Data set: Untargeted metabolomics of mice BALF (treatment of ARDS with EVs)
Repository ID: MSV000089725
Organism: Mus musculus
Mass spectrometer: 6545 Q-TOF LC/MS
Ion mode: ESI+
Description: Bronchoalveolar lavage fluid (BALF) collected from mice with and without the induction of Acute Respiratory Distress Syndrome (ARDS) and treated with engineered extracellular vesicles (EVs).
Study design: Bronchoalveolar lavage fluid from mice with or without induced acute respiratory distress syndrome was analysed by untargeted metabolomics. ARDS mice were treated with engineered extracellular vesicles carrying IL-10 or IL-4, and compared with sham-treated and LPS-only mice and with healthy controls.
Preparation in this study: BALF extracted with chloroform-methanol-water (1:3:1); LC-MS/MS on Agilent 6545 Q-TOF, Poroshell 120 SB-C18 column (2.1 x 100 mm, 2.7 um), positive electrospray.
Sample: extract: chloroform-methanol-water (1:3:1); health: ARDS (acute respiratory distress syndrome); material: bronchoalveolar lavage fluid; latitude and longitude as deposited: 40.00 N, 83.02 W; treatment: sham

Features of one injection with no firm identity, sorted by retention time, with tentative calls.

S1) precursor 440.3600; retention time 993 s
• 57.070 → 0.132 [C4H9+]
• 71.085 → 0.250 [C5H11+]
• 73.065 → 0.097 [C4H9O+]
• 85.102 → 0.344 [C6H13+]
• 89.060 → 1.000 [C4H9O2+]
• 117.090 → 0.046
• 133.088 → 0.384
• 177.112 → 0.188 [C8H17O4+]
• 283.177 → 0.160 [C12H27O7+]
• 423.334 → 0.084 [C22H47O7+ (NH3 lost)]
ID: [M+NH4]+ of C22H46O7; a weak lead is CCCCCCCCCCOCCOCCOCCOCCOCCOCCO or something close to it.
Possible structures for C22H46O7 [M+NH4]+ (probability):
CCCCCCCCCCOCCOCCOCCOCCOCCOCCO 0.63
CC(C)CCCCCCCOCCOCCOCCOCCOCCOCCO 0.06
none of these 0.31

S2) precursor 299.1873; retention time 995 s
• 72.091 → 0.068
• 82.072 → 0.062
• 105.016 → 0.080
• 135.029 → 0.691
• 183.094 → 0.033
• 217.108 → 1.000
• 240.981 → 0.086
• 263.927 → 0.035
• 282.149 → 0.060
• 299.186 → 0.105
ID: Formula candidates: C16H27O5+ (score 0.53, explains 46%). Top candidate: [M+H]+ of C16H26O5. Under C16H27O5+: peaks explained: 217.108 C10H17O5+, 135.029 C4H7O5+.

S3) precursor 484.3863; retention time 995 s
• 71.086 → 0.288 [C5H11+]
• 85.102 → 0.267 [C6H13+]
• 89.060 → 1.000 [C4H9O2+]
• 90.064 → 0.148
• 99.116 → 0.110 [C7H15+]
• 133.087 → 0.479 [C6H13O3+]
• 177.111 → 0.183
• 185.189 → 0.128
• 229.218 → 0.129 [C14H29O2+]
• 327.202 → 0.128 [C14H31O8+]
ID: [M+NH4]+ of C24H50O8; a weak lead is CCCCCCCCCCOCCOCCOCCOCCOCCOCCOCCO or something close to it.
Possible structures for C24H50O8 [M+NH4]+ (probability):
CCCCCCCCCCOCCOCCOCCOCCOCCOCCOCCO 0.65
none of these 0.35

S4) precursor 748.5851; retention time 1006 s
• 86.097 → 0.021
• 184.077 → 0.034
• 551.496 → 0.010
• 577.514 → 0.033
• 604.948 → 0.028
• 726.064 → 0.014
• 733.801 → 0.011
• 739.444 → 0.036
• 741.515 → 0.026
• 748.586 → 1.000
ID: Ion formula probably C41H83NO8P+.

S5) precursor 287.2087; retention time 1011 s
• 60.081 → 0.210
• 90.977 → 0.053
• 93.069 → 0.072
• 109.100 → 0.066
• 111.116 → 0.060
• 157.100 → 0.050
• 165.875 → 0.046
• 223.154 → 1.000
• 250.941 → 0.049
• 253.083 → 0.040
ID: No annotation.

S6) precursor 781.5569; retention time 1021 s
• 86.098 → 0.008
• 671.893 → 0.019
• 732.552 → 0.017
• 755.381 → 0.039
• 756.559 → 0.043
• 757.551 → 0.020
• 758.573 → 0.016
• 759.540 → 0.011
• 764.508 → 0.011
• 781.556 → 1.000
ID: Ion formula probably C42H80NNaO8P+. What was isolated is the M+1 isotope of that ion.

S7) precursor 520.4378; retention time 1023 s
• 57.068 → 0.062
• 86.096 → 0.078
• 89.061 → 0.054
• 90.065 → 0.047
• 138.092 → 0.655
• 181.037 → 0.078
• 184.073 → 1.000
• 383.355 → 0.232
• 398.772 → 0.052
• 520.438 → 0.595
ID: Not annotated.

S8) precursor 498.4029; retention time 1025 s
• 57.070 → 0.465 [C4H9+]
• 71.087 → 0.565 [C5H11+]
• 73.066 → 0.233
• 85.099 → 0.379
• 89.060 → 1.000 [C4H9O2+]
• 117.092 → 0.174 [C6H13O2+]
• 133.087 → 0.679 [C6H13O3+]
• 155.179 → 0.184 [C11H23+]
• 199.204 → 0.186
• 453.478 → 0.300
ID: C25H56NO8+; most likely C25H52O8 as [M+NH4]+. No structure assigned.
Possible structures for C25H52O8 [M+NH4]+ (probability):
CCCCCCCCCCCOCCOCCOCCOCCOCCOCCOCCO 0.38
CCCCCCCCCCCCOCC(O)COCCOCCOCCOCCOCCO 0.17
none of these 0.45
